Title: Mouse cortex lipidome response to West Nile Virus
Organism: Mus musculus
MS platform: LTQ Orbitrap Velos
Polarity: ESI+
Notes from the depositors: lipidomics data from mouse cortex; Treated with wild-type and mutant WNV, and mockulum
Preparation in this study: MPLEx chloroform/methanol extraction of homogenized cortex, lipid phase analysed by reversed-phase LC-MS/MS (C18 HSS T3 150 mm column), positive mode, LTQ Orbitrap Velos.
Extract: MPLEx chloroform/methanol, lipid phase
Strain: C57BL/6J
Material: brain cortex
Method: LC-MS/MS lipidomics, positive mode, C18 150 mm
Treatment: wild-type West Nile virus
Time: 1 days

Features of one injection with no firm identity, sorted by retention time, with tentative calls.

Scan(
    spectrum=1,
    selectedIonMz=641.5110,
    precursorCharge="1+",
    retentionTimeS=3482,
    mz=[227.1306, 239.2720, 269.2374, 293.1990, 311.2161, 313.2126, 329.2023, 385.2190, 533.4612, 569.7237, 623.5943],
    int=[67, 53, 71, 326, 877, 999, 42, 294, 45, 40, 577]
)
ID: Composition C41H69O5+; not identified further. This scan alone may not settle the call. Some main peaks are unassigned, so the spectrum may be mixed.

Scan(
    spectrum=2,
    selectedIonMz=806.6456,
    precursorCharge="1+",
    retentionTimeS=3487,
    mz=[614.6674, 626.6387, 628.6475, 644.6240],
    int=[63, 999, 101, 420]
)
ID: Composition C48H88NO8+; not identified further. This scan alone may not settle the call.

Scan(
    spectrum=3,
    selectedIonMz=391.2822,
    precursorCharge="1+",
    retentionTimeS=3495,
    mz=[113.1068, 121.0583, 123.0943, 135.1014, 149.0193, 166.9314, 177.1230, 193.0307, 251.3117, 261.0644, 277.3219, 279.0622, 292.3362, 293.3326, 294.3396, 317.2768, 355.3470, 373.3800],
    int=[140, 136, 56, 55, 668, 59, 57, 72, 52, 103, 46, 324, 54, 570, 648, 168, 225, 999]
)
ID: Tentative composition C24H39O4+. Some main peaks are unassigned, so the spectrum may be mixed.

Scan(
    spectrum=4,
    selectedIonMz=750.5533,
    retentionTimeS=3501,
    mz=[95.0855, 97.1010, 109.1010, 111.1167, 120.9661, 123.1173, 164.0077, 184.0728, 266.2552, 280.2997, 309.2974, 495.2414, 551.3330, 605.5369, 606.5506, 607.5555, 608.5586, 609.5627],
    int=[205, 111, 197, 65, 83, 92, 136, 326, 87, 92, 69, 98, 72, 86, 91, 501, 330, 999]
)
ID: Low-mass fragments fit 123.1173 C9H15+, 111.1167 C8H15+, 109.1010 C8H13+, 97.1010 C7H13+, 95.0855 C7H11+. No formula scored well. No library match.

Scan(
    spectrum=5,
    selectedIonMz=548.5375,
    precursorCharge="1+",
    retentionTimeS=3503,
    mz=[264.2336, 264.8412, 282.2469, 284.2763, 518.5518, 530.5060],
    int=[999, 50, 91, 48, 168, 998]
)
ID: Composition C36H70NO2+; not identified further. This scan alone may not settle the call.

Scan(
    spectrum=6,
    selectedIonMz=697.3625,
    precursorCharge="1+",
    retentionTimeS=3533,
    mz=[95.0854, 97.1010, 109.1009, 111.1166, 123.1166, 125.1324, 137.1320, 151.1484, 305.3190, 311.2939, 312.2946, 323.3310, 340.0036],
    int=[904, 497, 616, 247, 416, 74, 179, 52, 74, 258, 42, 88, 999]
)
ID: Low-mass fragments fit 151.1484 C11H19+, 137.1320 C10H17+, 125.1324 C9H17+, 123.1166 C9H15+, 111.1166 C8H15+, 109.1009 C8H13+, 97.1010 C7H13+, 95.0854 C7H11+. No formula scored well. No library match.

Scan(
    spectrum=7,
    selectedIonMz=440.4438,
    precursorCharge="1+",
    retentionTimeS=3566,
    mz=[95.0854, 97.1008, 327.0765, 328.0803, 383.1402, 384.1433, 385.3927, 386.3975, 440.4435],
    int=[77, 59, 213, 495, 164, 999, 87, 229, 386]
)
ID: Tentative composition C28H58NO2+. This scan alone may not settle the call. Some main peaks are unassigned, so the spectrum may be mixed.

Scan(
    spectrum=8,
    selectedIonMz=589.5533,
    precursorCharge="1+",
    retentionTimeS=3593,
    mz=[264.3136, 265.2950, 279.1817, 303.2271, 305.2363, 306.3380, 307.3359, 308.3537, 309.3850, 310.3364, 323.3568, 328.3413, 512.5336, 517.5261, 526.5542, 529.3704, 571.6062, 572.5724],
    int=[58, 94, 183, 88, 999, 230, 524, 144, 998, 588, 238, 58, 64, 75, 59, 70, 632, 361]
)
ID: Tentative composition C39H73O3+. This scan alone may not settle the call. Some main peaks are unassigned, so the spectrum may be mixed.

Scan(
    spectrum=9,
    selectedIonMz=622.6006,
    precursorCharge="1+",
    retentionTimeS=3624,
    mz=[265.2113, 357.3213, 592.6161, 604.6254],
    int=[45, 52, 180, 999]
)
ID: Likely inorganic or metal-containing ion. This scan alone may not settle the call.

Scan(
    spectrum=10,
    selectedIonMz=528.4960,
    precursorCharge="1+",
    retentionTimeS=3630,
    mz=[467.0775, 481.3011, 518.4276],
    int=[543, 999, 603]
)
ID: Tentative composition C32H66NO4+.

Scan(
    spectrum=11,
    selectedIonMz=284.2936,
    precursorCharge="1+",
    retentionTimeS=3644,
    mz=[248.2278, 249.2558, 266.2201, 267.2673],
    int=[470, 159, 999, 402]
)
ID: Tentative composition C18H38NO+. Some main peaks are unassigned, so the spectrum may be mixed.

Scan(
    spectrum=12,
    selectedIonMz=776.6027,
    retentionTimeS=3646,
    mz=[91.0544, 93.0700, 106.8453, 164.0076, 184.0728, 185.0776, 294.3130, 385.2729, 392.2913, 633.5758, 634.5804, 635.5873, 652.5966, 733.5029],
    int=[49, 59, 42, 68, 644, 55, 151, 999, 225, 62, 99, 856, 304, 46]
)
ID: Precursor loses C2H8NO4P to 635.5873. Low-mass fragments fit 93.0700 C7H9+. No formula scored well. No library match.

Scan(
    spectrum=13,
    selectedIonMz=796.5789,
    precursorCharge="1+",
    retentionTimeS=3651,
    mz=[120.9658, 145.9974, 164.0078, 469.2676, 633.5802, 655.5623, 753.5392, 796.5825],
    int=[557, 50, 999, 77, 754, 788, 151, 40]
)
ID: Likely formula C43H84NO8P ([M+Na]+, ion C43H84NNaO8P+). Class: Glycerophospholipids.
Fragment ions: m/z 145.9974 C2H6NNaO3P+ | m/z 164.0078 C2H8NNaO4P+ | m/z 469.2676 C23H43NaO6P+ | m/z 655.5623 C41H76NaO4+ loss of C2H8NO4P | m/z 753.5392 C41H79NaO8P+ loss of C2H5N | m/z 796.5825 precursor

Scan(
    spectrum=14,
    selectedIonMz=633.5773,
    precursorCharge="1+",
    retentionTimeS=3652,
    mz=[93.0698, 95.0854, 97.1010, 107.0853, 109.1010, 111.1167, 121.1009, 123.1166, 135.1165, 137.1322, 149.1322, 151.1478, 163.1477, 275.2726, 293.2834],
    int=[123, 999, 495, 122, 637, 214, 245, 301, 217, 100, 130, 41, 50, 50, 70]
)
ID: Tentative composition C41H77O4+.
Fragment ions: m/z 93.0698 C7H9+ | m/z 95.0854 C7H11+ | m/z 97.1010 C7H13+ | m/z 107.0853 C8H11+ | m/z 109.1010 C8H13+ | m/z 111.1167 C8H15+ | m/z 121.1009 C9H13+ | m/z 123.1166 C9H15+ | m/z 135.1165 C10H15+ | m/z 137.1322 C10H17+ | m/z 149.1322 C11H17+ | m/z 151.1478 C11H19+ | m/z 163.1477 C12H19+ | m/z 275.2726 C20H35+ | m/z 293.2834 C20H37O+

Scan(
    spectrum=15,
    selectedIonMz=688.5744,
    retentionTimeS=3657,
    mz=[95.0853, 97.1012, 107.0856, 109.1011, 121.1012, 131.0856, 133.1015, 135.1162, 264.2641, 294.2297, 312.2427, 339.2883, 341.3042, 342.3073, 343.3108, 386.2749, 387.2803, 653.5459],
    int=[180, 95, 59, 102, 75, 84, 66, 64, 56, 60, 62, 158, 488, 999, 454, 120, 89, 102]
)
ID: Low-mass fragments fit 135.1162 C10H15+, 133.1015 C10H13+, 131.0856 C10H11+, 121.1012 C9H13+, 109.1011 C8H13+, 107.0856 C8H11+, 97.1012 C7H13+, 95.0853 C7H11+. No formula scored well. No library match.
